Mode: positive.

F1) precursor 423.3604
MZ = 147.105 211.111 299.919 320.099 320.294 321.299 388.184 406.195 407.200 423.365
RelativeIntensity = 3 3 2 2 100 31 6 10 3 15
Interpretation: Tentatively CCCCCC=CCC=CCCCCCCCC(=O)NCCC[N+](C)(C)CC(=O)[O-] or a related isomer (C25H46N2O3, [M+H]+). Confidence 0.52. Retention 340 s.
Structure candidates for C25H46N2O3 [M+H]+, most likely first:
- CCCCCC=CCC=CCCCCCCCC(=O)NCCC[N+](C)(C)CC(=O)[O-], p=52%
- none of these, p=48%

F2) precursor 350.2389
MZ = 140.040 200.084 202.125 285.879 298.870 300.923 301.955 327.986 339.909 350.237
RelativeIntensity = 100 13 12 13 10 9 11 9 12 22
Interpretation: Ion formula probably C17H36NO4S+. This scan alone may not settle the call. Some main peaks are unassigned, so the spectrum may be mixed. Retention 340 s.

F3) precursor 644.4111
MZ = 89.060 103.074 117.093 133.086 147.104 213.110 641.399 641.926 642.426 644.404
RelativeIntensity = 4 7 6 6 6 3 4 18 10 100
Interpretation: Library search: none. No formula scored well. By mass alone: 117.093 C6H13O2+, 89.060 C4H9O2+. Retention 341 s.

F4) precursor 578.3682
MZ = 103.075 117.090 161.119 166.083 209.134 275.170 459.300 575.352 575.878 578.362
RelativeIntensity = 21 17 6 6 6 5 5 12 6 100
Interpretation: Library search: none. Candidate ion formulas, none certain: C32H52NO8+ (70% of fragment height). Retention 349 s.

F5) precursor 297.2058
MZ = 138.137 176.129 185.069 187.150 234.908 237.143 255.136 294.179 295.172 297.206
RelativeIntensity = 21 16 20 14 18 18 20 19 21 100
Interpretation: Ion formula C15H30NaO4+; adduct and structure open. This ion alone may not settle the call. Retention 350 s.

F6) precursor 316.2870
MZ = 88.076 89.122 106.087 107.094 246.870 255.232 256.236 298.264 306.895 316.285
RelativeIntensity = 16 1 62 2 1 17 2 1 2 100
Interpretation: Fragments: 255.232 C16H31O2+, 106.087 C4H12NO2+, 88.076 C4H10NO+. [M+H]+ of C18H37NO3; probably N,N-bis(2-hydroxyethyl)tetradecanamide, CCCCCCCCCCCCCC(=O)N(CCO)CCO or a near isomer. Class: Fatty Acyls. Confidence 0.72. Retention 358 s.
Structure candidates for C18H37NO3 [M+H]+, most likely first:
- N,N-bis(2-hydroxyethyl)tetradecanamide, CCCCCCCCCCCCCC(=O)N(CCO)CCO, p=72%
- none of these, p=28%

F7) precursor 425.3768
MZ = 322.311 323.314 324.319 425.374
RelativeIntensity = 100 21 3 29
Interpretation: Tentatively CCCCCCCCC=CCCCCCCCC(=O)NCCC[N+](C)(C)CC(=O)[O-] or a related isomer (C25H48N2O3, [M+H]+). Confidence 0.69. Retention 359 s.
Structure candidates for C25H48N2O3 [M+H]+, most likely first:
- CCCCCCCCC=CCCCCCCCC(=O)NCCC[N+](C)(C)CC(=O)[O-], p=69%
- none of these, p=31%

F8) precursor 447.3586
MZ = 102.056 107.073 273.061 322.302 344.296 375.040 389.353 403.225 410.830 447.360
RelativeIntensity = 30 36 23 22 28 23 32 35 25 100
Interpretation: Ion formula C25H48N2NaO3+; adduct and structure open. This ion alone may not settle the call. Retention 361 s.

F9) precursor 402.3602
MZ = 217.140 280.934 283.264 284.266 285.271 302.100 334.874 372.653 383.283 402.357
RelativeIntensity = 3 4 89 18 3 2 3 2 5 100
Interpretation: Tentatively 2-hexadecanoyloxyethyl-bis(2-hydroxyethyl)-methylazanium, CCCCCCCCCCCCCCCC(=O)OCC[N+](C)(CCO)CCO or a related isomer (C23H48NO4, [M]+). This scan alone may not settle the call. Confidence 0.62. Retention 363 s.
Structure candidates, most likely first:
- 2-hexadecanoyloxyethyl-bis(2-hydroxyethyl)-methylazanium, CCCCCCCCCCCCCCCC(=O)OCC[N+](C)(CCO)CCO as [M]+, p=62%
- 2-[2-[2-(methylamino)ethoxy]ethoxy]ethyl hexadecanoate, CCCCCCCCCCCCCCCC(=O)OCCOCCOCCNC as [M+H]+, p=4%
- none of these, p=34%

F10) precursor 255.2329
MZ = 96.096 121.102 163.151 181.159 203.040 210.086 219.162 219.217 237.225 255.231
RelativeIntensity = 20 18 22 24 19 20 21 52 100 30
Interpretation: Main product ions: 181.159 C12H21O+, 121.102 C9H13+. Ion formula C16H31O2+; adduct and structure open. Retention 364 s.

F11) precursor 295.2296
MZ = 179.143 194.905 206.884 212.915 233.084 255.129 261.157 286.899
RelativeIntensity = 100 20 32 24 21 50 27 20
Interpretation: Ion formula probably C18H31O3+. This scan alone may not settle the call. Retention 364 s.

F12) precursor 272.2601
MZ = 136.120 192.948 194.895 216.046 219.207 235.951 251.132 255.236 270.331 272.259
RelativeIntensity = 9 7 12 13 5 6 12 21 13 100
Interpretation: Ion formula probably C16H34NO2+. This scan alone may not settle the call. Retention 365 s.

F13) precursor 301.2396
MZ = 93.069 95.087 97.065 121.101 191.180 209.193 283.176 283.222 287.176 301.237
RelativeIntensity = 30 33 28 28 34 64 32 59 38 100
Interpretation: Ion formula probably C17H33O4+. This scan alone may not settle the call. Retention 366 s.

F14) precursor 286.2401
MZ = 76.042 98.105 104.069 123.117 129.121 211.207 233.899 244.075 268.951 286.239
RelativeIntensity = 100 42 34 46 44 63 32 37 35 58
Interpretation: Ion formula C16H32NO3+; adduct and structure open. This scan alone may not settle the call. Some main peaks are unassigned, so the spectrum may be mixed. Retention 369 s.

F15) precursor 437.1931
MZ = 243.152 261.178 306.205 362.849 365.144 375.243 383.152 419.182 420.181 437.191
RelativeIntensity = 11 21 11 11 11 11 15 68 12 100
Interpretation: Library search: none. No formula scored well. Precursor loses H2O to 419.182. Retention 373 s.

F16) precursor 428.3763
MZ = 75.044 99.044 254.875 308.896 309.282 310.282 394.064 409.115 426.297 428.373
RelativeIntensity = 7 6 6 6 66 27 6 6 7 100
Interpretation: Ion formula C25H50NO4+; adduct and structure open. This scan alone may not settle the call. Confidence 0.96. Retention 376 s.

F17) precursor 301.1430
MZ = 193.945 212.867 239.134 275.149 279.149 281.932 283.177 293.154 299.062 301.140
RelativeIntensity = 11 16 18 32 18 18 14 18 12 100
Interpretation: Ion formula C16H22NaO4+; adduct and structure open. This ion alone may not settle the call. Some main peaks are unassigned, so the spectrum may be mixed. Retention 376 s.

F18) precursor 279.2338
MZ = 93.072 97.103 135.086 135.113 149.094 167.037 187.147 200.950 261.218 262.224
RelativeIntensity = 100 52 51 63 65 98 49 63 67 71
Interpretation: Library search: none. No formula scored well. By mass alone: 97.103 C7H13+, 93.072 C7H9+. Retention 379 s.

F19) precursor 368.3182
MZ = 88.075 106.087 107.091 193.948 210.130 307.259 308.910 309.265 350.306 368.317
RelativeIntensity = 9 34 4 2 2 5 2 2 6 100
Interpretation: Fragments: 350.306 C22H40NO2+, 106.087 C4H12NO2+, 88.075 C4H10NO+. Probably FA 18:2 amide of diethanolamine, C22H41NO3, as [M+H]+. Confidence 0.75. Retention 383 s.

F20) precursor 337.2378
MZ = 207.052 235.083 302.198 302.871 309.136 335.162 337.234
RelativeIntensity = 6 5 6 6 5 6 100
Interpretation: Ion formula probably C20H33O4+. This scan alone may not settle the call. Retention 386 s.

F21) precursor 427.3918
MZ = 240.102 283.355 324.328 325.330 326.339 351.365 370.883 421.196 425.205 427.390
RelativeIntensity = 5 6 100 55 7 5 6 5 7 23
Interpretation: Main product ions: 326.339 C21H44NO+, 324.328 C21H42NO+. Tentatively carboxymethyl-dimethyl-[3-(octadecanoylamino)propyl]azanium, CCCCCCCCCCCCCCCCCC(=O)NCCC[N+](C)(C)CC(=O)[O-] or a related isomer (C25H50N2O3, [M+H]+). Confidence 0.56. Retention 389 s.
Structure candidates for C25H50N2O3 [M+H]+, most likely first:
- carboxymethyl-dimethyl-[3-(octadecanoylamino)propyl]azanium, CCCCCCCCCCCCCCCCCC(=O)NCCC[N+](C)(C)CC(=O)[O-], p=56%
- none of these, p=44%

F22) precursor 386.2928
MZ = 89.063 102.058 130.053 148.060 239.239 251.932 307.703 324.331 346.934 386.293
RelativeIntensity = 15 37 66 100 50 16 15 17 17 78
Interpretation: Fragments: 239.239 C16H31O+, 148.060 C5H10NO4+. Tentatively N-Palmitoyl glutamic acid, CCCCCCCCCCCCCCCC(=O)NC(CCC(=O)O)C(=O)O or a related isomer (C21H39NO5, [M+H]+). Retention 389 s.

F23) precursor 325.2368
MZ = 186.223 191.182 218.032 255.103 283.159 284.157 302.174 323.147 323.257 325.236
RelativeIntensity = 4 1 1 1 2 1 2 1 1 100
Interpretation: Ion formula probably C17H34NaO4+. This ion alone may not settle the call. Retention 392 s.

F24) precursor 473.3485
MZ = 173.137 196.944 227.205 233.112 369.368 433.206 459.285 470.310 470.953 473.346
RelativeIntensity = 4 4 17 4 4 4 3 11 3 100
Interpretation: Ion formula probably C24H50NaO7+. This ion alone may not settle the call. Retention 394 s.

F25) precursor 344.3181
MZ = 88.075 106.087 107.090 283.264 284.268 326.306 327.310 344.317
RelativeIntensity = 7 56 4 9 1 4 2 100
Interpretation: [M+H]+ of C20H41NO3; probably N,N-bis(2-hydroxyethyl)hexadecanamide, CCCCCCCCCCCCCCCC(=O)N(CCO)CCO or a near isomer. Confidence 0.78. Retention 398 s.
Structure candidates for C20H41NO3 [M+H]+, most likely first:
- N,N-bis(2-hydroxyethyl)hexadecanamide, CCCCCCCCCCCCCCCC(=O)N(CCO)CCO, p=78%
- none of these, p=22%

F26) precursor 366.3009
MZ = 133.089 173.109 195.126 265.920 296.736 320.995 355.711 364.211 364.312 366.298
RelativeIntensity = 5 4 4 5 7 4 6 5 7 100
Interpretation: Ion formula C20H41NNaO3+; adduct and structure open. This ion alone may not settle the call. Retention 400 s.

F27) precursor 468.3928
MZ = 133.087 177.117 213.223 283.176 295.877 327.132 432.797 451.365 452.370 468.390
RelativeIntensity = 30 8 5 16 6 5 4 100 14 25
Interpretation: Ion C24H54NO7+, likely [M+NH4]+ of C24H50O7; structure open. Class: Organooxygen compounds. This scan alone may not settle the call. Confidence 0.88. Retention 400 s.
Structure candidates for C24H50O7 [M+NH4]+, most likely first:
- Hexaethylene glycol monododecyl ether, CCCCCCCCCCCCOCCOCCOCCOCCOCCOCCO, p=36%
- CCCCCCCCCCC(C)OCCOCCOCCOCCOCCOCCO (in silico), p=3%
- CCCCCCCC(CCCC)OCCOCCOCCOCCOCCOCCO, p=3%
- none of these, p=58%

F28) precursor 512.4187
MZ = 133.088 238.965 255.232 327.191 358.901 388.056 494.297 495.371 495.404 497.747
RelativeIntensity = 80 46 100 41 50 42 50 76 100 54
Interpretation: Ion formula C26H58NO8+; adduct and structure open. This scan alone may not settle the call. Some main peaks are unassigned, so the spectrum may be mixed. Retention 400 s.

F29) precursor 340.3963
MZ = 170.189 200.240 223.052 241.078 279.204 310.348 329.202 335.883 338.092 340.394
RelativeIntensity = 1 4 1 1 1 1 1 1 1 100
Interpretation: Ion formula probably C23H50N+. This scan alone may not settle the call. Confidence 0.77. Retention 401 s.

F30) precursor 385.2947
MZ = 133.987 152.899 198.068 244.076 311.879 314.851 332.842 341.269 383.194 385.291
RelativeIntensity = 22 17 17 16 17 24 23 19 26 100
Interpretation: Ion formula C20H42NaO5+; adduct and structure open. This ion alone may not settle the call. Retention 403 s.

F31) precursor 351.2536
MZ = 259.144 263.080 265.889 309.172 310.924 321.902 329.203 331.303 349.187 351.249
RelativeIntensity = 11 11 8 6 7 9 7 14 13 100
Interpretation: Ion formula probably C19H36NaO4+. This ion alone may not settle the call. Retention 404 s.

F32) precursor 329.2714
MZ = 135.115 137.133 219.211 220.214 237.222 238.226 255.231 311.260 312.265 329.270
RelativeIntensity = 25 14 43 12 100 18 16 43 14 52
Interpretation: Assigned ions: 311.260 C19H35O3+, 237.222 C16H29O+. Probably MG 16:1, C19H36O4, as [M+H]+. Confidence 0.76. Retention 407 s.

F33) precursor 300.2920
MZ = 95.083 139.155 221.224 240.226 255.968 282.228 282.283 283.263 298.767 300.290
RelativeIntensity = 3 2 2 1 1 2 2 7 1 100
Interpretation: Fragments: 283.263 C18H35O2+, 221.224 C16H29+. Ion formula C18H38NO2+; adduct and structure open. Retention 407 s.

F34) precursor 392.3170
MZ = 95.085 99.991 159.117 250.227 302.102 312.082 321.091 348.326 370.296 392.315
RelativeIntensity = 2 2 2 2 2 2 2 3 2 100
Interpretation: Ion formula probably C22H43NNaO3+. This ion alone may not settle the call. Retention 409 s.

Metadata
Source: Homo sapiens
Instrument: maXis
Study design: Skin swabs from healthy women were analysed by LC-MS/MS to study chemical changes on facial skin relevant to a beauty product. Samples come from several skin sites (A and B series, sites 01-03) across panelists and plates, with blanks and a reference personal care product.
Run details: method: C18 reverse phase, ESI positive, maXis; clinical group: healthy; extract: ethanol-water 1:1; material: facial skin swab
Title: Shiseido skin samples
